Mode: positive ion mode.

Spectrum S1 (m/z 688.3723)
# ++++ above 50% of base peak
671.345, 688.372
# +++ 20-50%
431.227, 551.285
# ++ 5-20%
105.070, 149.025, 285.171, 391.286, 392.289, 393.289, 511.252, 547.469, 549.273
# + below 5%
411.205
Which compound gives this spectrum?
Losses from the precursor: NH3 to 671.345. Small ions: 105.070 C8H9+. Candidate ion formulas, none certain: C32H59NNaO11S+ (92% of fragment height). It comes off at 3.6 min.

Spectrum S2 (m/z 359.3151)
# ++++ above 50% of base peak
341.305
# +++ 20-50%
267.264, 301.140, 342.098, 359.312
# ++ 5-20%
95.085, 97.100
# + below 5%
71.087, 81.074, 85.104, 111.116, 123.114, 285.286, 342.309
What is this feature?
A weak lead: MG 18:0, C21H42O4, [M+H]+. This scan alone may not settle the call. (p = 0.65). It comes off at 3.7 min.
Assigned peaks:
- 95.085: C7H11+
- 97.100: C7H13+
- 341.305: C21H41O3+ (loss of H2O)
- 359.312: C21H43O4+ (precursor)

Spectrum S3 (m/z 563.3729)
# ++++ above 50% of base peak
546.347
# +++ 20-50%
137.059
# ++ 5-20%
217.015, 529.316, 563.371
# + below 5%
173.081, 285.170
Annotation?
Ion formula probably C28H55N2O7S+. This ion alone may not settle the call. (p = 0.58). It comes off at 3.7 min.
Assigned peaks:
- 137.059: C8H9O2+
- 217.015: C8H9O5S+
- 285.170: C15H25O5+
- 546.347: C28H52NO7S+ (loss of NH3)
- 563.371: C28H55N2O7S+ (precursor)

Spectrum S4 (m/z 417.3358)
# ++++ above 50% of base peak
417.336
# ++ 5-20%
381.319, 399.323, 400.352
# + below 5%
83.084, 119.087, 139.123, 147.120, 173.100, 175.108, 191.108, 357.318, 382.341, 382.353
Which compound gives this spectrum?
Ion formula probably C27H45O3+. It comes off at 3.8 min.

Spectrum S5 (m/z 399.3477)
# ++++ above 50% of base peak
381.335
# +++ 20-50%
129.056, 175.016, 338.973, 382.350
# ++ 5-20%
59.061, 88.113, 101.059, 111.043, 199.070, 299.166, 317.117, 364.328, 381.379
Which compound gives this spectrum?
The ion is C24H47O4+. This ion alone may not settle the call. It comes off at 3.9 min.

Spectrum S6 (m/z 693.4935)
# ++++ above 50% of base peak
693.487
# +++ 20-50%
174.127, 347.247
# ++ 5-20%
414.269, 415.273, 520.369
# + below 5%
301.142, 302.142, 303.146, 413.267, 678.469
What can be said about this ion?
Ion formula probably C48H61N4+. (p = 0.71). It comes off at 3.9 min.
Assigned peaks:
- 174.127: C12H16N+
- 301.142: C19H17N4+
- 347.247: C24H31N2+
- 413.267: C27H33N4+
- 520.369: C36H46N3+ (loss of C12H15N)
- 693.487: C48H61N4+ (precursor)

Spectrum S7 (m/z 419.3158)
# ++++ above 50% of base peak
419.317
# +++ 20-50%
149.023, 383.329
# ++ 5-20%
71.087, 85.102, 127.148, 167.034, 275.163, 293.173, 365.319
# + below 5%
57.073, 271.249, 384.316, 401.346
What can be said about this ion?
Likely Diisononyl phthalate, CC(C)CCCCCCOC(=O)c1ccccc1C(=O)OCCCCCCC(C)C or a close isomer (C26H42O4, [M+H]+). (p = 0.75). It comes off at 4.0 min.
Assigned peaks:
- 127.148: C9H19+
- 149.023: C8H5O3+
- 167.034: C8H7O4+
- 275.163: C17H23O3+ (loss of C9H20O)
- 293.173: C17H25O4+ (loss of C9H18)
- 419.317: C26H43O4+ (precursor)
Possible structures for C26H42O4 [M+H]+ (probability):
- Diisononyl phthalate, CC(C)CCCCCCOC(=O)c1ccccc1C(=O)OCCCCCCC(C)C, p=40%
- Bis(3,5,5-trimethylhexyl) phthalate, CC(CCOC(=O)c1ccccc1C(=O)OCCC(C)CC(C)(C)C)CC(C)(C)C, p=9%
- Dinonyl phthalate, CCCCCCCCCOC(=O)c1ccccc1C(=O)OCCCCCCCCC, p=5%
- none of these, p=46%

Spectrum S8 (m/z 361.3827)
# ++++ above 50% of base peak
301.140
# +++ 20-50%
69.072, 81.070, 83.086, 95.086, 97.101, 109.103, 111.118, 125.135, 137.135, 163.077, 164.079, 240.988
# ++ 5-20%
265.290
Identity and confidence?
Small ions: 111.118 C8H15+, 97.101 C7H13+, 95.086 C7H11+, 83.086 C6H11+, 81.070 C6H9+. It comes off at 4.1 min.

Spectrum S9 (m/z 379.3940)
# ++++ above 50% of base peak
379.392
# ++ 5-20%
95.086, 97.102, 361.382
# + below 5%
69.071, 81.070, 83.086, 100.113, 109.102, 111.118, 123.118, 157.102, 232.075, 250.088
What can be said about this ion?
Ion formula probably C26H51O+. This ion alone may not settle the call. It comes off at 4.1 min.

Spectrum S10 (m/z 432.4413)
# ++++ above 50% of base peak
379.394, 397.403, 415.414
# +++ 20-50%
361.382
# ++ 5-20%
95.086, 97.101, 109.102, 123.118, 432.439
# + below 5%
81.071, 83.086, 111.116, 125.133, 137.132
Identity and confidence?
C26H58NO3+; most likely C26H54O3 as [M+NH4]+. No structure assigned. (p = 0.75). It comes off at 4.1 min.
Assigned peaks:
- 95.086: C7H11+
- 97.101: C7H13+
- 109.102: C8H13+
- 111.116: C8H15+
- 123.118: C9H15+
- 137.132: C10H17+
- 361.382: C26H49+ (loss of H9NO3)
- 379.394: C26H51O+ (loss of 2 H2O + NH3)
- 397.403: C26H53O2+ (loss of H2O + NH3)
- 415.414: C26H55O3+ (loss of NH3)
- 432.439: C26H58NO3+ (precursor)
Possible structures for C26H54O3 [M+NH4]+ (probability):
- hexacosane-1,3,25-triol, CC(O)CCCCCCCCCCCCCCCCCCCCCC(O)CCO, p=9%
- OCCCCCCCCCCCCCCCCCCCCCCCCC(O)CO (in silico), p=5%
- none of these, p=86%

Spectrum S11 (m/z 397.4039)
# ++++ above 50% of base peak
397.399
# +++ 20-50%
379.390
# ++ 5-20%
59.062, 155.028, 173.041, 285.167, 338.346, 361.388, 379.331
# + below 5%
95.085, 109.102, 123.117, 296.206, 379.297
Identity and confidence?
Losses from the precursor: H2O to 379.390. Small ions: 123.117 C9H15+, 109.102 C8H13+. It comes off at 4.1 min.

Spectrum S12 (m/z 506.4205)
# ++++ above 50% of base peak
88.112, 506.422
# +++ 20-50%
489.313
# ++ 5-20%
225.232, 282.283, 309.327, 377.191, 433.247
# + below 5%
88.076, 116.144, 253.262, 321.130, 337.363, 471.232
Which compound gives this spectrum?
Small ions: 116.144 C7H18N+, 88.112 C5H14N+, 88.076 C4H10NO+. It comes off at 4.3 min.

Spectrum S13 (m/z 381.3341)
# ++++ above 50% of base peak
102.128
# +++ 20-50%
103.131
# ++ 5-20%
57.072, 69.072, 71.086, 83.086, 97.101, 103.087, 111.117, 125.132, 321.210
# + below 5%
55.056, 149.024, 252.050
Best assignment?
Small ions: 125.132 C9H17+, 111.117 C8H15+, 103.087 C4H11N2O+, 102.128 C6H16N+, 97.101 C7H13+, 83.086 C6H11+, 71.086 C5H11+. It comes off at 4.4 min.

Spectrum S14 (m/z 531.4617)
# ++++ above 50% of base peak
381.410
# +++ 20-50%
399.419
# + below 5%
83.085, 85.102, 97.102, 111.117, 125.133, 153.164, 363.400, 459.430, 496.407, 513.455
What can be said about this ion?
Losses from the precursor: C5H8O4 to 399.419. It comes off at 4.4 min.

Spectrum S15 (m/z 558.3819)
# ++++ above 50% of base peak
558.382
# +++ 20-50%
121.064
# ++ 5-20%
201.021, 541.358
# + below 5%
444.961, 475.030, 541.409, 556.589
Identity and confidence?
Ion formula probably C30H56NO6S+. (p = 0.73). It comes off at 4.4 min.
Assigned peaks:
- 121.064: C8H9O+
- 201.021: C8H9O4S+
- 541.358: C30H53O6S+ (loss of NH3)
- 558.382: C30H56NO6S+ (precursor)

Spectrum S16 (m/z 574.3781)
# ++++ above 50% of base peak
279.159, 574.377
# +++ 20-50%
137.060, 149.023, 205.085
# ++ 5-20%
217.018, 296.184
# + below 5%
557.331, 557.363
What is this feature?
Candidate ion formulas, none certain: C33H52NO7+ (80% of fragment height). It comes off at 4.4 min.

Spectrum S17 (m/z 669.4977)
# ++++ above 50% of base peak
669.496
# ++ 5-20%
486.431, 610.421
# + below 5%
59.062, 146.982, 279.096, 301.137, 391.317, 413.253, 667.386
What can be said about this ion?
A weak lead: SM 30:1;O2, C35H71N2O6P, [M+Na]+. (p = 0.52). It comes off at 4.5 min.
Assigned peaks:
- 486.431: C32H56NO2+ (loss of C3H15NNaO4P)
- 610.421: C32H62NNaO6P+ (loss of C3H9N)
- 669.496: C35H71N2NaO6P+ (precursor)

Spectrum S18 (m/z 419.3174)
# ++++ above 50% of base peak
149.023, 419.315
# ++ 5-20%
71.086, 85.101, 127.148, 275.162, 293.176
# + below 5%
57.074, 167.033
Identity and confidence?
Likely Diisononyl phthalate, CC(C)CCCCCCOC(=O)c1ccccc1C(=O)OCCCCCCC(C)C or a close isomer (C26H42O4, [M+H]+). (p = 0.76). It comes off at 4.5 min.
Assigned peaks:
- 71.086: C5H11+
- 85.101: C6H13+
- 127.148: C9H19+
- 149.023: C8H5O3+
- 167.033: C8H7O4+
- 275.162: C17H23O3+ (loss of C9H20O)
- 293.176: C17H25O4+ (loss of C9H18)
- 419.315: C26H43O4+ (precursor)
Possible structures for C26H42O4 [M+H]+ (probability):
- Diisononyl phthalate, CC(C)CCCCCCOC(=O)c1ccccc1C(=O)OCCCCCCC(C)C, p=76%
- Bis(3,5,5-trimethylhexyl) phthalate, CC(CCOC(=O)c1ccccc1C(=O)OCCC(C)CC(C)(C)C)CC(C)(C)C, p=8%
- none of these, p=16%

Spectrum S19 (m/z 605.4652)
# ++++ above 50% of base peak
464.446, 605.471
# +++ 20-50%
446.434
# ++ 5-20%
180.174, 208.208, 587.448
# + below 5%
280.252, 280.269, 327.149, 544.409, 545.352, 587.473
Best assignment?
Losses from the precursor: C2H8NO4P to 464.446. Candidate ion formulas, none certain: C34H61N4O5+ (71% of fragment height). It comes off at 4.6 min.

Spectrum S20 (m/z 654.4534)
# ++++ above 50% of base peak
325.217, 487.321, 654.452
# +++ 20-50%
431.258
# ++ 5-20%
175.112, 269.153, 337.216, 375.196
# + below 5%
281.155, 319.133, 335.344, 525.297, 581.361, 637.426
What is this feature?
Tentatively CC(C)(C)c1ccc(O)c(Cc2cc(C(C)(C)C)cc(Cc3cc(C(C)(C)C)cc(Cc4cc(C(C)(C)C)ccc4O)c3O)c2O)c1 or a related isomer (C43H56O4, [M+NH4]+). Class: Benzene and substituted derivatives. (p = 0.50). It comes off at 4.7 min.
Assigned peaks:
- 175.112: C12H15O+
- 269.153: C18H21O2+
- 325.217: C22H29O2+
- 337.216: C23H29O2+
- 375.196: C25H27O3+
- 431.258: C29H35O3+
- 487.321: C33H43O3+ (loss of C10H17NO)
- 581.361: C39H49O4+ (loss of C4H11N)
- 637.426: C43H57O4+ (loss of NH3)
- 654.452: C43H60NO4+ (precursor)
Possible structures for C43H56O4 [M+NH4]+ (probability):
- CC(C)(C)c1ccc(O)c(Cc2cc(C(C)(C)C)cc(Cc3cc(C(C)(C)C)cc(Cc4cc(C(C)(C)C)ccc4O)c3O)c2O)c1, p=28%
- CC(C)(C)c1cc(Cc2ccc(O)c(C(C)(C)C)c2)c(O)c(Cc2cc(C(C)(C)C)cc(Cc3ccc(O)c(C(C)(C)C)c3)c2O)c1, p=6%
- CC(C)(C)c1cc(C(c2ccc(O)c(C(C)(C)C)c2)C(C)(c2ccc(O)c(C(C)(C)C)c2)c2ccc(O)c(C(C)(C)C)c2)ccc1O, p=4%
- none of these, p=62%

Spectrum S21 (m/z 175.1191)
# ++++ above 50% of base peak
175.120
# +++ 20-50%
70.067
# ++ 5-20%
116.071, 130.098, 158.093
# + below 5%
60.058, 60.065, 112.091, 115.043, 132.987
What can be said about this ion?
The ion is C6H15N4O2+. This scan alone may not settle the call. It comes off at 4.7 min.

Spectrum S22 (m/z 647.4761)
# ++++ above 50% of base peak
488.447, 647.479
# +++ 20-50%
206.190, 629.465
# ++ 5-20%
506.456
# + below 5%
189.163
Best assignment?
A weak lead: PE-Cer 32:2;O3, C34H67N2O7P, [M+H]+. (p = 0.69). It comes off at 4.7 min.
Assigned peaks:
- 206.190: C14H24N+
- 488.447: C32H58NO2+ (loss of C2H10NO5P)
- 506.456: C32H60NO3+ (loss of C2H8NO4P)
- 629.465: C34H66N2O6P+ (loss of H2O)
- 647.479: C34H68N2O7P+ (precursor)

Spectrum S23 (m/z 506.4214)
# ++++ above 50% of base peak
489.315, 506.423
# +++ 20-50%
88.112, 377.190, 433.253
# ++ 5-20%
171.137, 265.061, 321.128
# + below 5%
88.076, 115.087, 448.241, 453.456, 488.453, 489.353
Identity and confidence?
Small ions: 88.112 C5H14N+, 88.076 C4H10NO+. It comes off at 4.7 min.

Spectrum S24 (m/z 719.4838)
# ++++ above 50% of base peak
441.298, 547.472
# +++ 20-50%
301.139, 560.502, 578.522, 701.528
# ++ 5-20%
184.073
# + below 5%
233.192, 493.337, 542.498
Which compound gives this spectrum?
C38H72O10P+; most likely C38H71O10P as [M+H]+. No structure assigned. (p = 0.78). It comes off at 4.8 min.
Assigned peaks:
- 301.139: C11H26O7P+
- 441.298: C21H46O7P+
- 547.472: C35H63O4+ (loss of C3H9O6P)

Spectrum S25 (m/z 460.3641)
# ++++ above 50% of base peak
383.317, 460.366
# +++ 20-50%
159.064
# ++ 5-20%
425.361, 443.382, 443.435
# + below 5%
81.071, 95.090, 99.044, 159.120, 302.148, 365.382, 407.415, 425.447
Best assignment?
Ion formula probably C25H50NO6+. It comes off at 4.8 min.
Assigned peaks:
- 159.064: C7H11O4+
- 383.317: C23H43O4+ (loss of C2H7NO2)
- 460.366: C25H50NO6+ (precursor)

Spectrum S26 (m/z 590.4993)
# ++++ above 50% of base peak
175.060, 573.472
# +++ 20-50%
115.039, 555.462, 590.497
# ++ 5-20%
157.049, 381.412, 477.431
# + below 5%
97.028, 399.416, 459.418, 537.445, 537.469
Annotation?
Losses from the precursor: NH3 to 573.472, H2O + NH3 to 555.462. Small ions: 115.039 C5H7O3+. It comes off at 4.8 min.

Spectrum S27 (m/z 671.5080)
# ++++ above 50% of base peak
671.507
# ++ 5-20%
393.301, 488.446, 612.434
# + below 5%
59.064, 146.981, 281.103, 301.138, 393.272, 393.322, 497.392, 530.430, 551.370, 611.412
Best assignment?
Likely the lipid SM 30:0;O2 (C35H73N2O6P, [M+Na]+). (p = 0.82). It comes off at 4.8 min.
Assigned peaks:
- 612.434: C32H64NNaO6P+ (loss of C3H9N)
- 671.507: C35H73N2NaO6P+ (precursor)

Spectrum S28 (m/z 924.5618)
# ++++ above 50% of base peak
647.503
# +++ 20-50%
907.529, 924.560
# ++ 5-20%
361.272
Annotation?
A weak lead: PI 40:8, C49H79O13P, [M+NH4]+. (p = 0.53). It comes off at 4.8 min.
Assigned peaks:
- 361.272: C23H37O3+
- 907.529: C49H80O13P+ (loss of NH3)
- 924.560: C49H83NO13P+ (precursor)

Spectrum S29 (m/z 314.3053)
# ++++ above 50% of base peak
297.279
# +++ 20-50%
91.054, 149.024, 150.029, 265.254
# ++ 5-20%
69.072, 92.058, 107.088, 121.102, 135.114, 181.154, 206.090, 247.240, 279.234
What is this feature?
Losses from the precursor: NH3 to 297.279. Candidate ion formulas, none certain: C19H40NO2+ (41% of fragment height). The first would be C19H39NO2 as [M+H]+. Assuming C19H40NO2+: peaks explained: 297.279 C19H37O2+, 265.254 C18H33O+, 247.240 C18H31+, 121.102 C9H13+, 91.054 C7H7+. It comes off at 4.9 min.

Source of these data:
Sample origin: Aedes albopictus
Material: eggs
Time: 11 days post-oviposition
Method: QTOF positive mode
Treatment: long day photoperiod (16h light:8h dark), non-diapause
Data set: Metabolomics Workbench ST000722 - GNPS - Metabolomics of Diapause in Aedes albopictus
